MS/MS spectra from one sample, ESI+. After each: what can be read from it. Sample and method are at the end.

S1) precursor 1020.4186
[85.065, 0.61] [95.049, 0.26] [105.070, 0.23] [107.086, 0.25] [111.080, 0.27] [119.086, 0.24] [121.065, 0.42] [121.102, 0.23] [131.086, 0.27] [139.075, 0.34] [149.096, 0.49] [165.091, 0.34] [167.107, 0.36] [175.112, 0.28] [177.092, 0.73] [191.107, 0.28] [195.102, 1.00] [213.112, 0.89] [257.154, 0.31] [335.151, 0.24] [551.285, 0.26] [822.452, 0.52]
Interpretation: Small ions: 149.096 C10H13O+, 131.086 C10H11+, 121.102 C9H13+, 121.065 C8H9O+, 119.086 C9H11+, 107.086 C8H11+, 105.070 C8H9+, 95.049 C6H7O+, 85.065 C5H9O+. No confident formula. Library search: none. Observed at 10.6 min.

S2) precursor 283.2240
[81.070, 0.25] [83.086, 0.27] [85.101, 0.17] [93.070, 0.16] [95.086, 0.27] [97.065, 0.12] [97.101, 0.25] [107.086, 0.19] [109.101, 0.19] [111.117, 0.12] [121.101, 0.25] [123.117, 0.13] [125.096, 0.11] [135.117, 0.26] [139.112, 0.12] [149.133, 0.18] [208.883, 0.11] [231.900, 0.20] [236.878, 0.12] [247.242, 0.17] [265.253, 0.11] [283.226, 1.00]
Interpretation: Small ions: 85.101 C6H13+, 83.086 C6H11+, 81.070 C6H9+. No confident formula. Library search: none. Observed at 10.7 min.

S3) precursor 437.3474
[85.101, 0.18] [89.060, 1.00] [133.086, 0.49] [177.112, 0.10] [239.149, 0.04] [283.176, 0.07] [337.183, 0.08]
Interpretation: Small ions: 133.086 C6H13O3+, 89.060 C4H9O2+, 85.101 C6H13+. No confident formula. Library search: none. Observed at 10.7 min.

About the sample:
Species named by the depositors: Pseudonitzschia
MS platform: Q-Exactive
Preparation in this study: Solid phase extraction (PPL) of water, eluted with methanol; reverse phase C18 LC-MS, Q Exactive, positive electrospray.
This injection: extract: unfiltered; setting: coastal seawater site; material: coastal seawater dissolved organic matter
Project: Pseudonitzschia Metabolomes
MassIVE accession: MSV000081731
